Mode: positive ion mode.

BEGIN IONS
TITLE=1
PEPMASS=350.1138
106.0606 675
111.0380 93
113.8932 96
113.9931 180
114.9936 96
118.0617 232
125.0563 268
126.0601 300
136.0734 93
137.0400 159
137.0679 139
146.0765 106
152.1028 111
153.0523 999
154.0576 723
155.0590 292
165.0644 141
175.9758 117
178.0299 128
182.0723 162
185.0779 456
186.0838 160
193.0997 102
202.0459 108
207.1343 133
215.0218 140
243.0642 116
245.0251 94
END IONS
[M+H]+ of C16H19N3O4S; a weak lead is Ampicillin, CC1(C)SC2C(NC(=O)C(N)c3ccccc3)C(=O)N2C1C(=O)O or something close to it. This scan alone may not settle the call. Elutes at 179 s.
Ranked candidates for C16H19N3O4S [M+H]+: Ampicillin, CC1(C)SC2C(NC(=O)C(N)c3ccccc3)C(=O)N2C1C(=O)O 0.51 | not listed 0.49
Peaks: 245.0251 = C13H9O3S+ loss of C3H11N3O | 243.0642 = C14H11O4+ loss of C2H9N3S | 175.9758 = C3H2N3O4S+ loss of C13H18 | 165.0644 = C8H9N2O2+ loss of C8H11NO2S | 153.0523 = C6H7N3O2+• | 152.1028 = C4H14N3O3+ loss of C12H6OS | 125.0563 = C2H9N2O4+

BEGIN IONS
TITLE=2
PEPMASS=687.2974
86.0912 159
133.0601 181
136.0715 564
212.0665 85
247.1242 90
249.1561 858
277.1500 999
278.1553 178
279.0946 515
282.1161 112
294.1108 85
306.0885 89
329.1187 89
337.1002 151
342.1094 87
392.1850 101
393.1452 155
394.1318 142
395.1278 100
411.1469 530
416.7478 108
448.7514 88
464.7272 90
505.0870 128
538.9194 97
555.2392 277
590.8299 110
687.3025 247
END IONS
C32H43N6O11+; most likely C32H42N6O11 as [M+H]+. No structure assigned. Elutes at 190 s.
Ranked candidates for C32H42N6O11 [M+H]+: CC(C)CC(NC(=O)C(N)Cc1ccc(O)cc1)C(=O)NC(CC(=O)O)C(=O)NC(CC(N)=O)C(=O)NC(Cc1ccc(O)cc1)C(=O)O 0.19 | CC(C)CC(NC(=O)C(N)Cc1ccc(O)cc1)C(=O)NC(Cc1ccc(O)cc1)C(=O)NC(CC(=O)O)C(=O)NC(CC(N)=O)C(=O)O 0.11 | CCC(C)C(NC(=O)C(CC(=O)O)NC(=O)C(N)Cc1ccc(O)cc1)C(=O)NC(CC(N)=O)C(=O)NC(Cc1ccc(O)cc1)C(=O)O 0.05 | COC(=O)C(Cc1ccc(O)cc1)NC(=O)CNC(=O)C(NC(=O)CNC(=O)C(CC(C)C)NC(=O)C(N)Cc1ccc(O)cc1)C(=O)O (in silico) 0.03 | not listed 0.62
Peaks: 687.3025 = precursor | 555.2392 = C23H35N6O10+ loss of C9H8O | 411.1469 = C12H23N6O10+ | 393.1452 = C22H21N2O5+ | 306.0885 = C5H16N5O10+ | 294.1108 = C18H16NO3+ | 277.1500 = C10H21N4O5+ | 212.0665 = C8H10N3O4+ | 136.0715 = C3H10N3O3+ | 133.0601 = C4H9N2O3+

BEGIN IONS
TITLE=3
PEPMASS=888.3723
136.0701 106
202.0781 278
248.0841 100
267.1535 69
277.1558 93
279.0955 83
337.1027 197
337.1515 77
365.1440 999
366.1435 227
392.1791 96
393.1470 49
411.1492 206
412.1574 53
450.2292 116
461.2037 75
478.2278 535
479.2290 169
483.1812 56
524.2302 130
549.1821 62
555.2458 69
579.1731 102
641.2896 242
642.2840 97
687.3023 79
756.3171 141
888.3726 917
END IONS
C39H54N9O15+; most likely C39H53N9O15 as [M+H]+. No structure assigned. Elutes at 197 s.
Ranked candidates for C39H53N9O15 [M+H]+: CC(C)CC(NC(=O)C(Cc1ccc(O)cc1)NC(=O)C(CC(N)=O)NC(=O)C(N)CO)C(=O)NC(Cc1ccc(O)cc1)C(=O)NC(CC(=O)O)C(=O)NC(CC(N)=O)C(=O)O (in silico) 0.15 | not listed 0.85
Peaks: 888.3726 = precursor | 579.1731 = C28H27N4O10+ | 337.1515 = C16H17N8O+ | 267.1535 = C10H23N2O6+

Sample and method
Source: Homo sapiens
Acquired on: maXis
Study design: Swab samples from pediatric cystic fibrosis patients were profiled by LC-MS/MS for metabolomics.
Method: maXis LC-MS/MS
Clinical group: pediatric cystic fibrosis
Dataset: Pediatric CF samples
Repository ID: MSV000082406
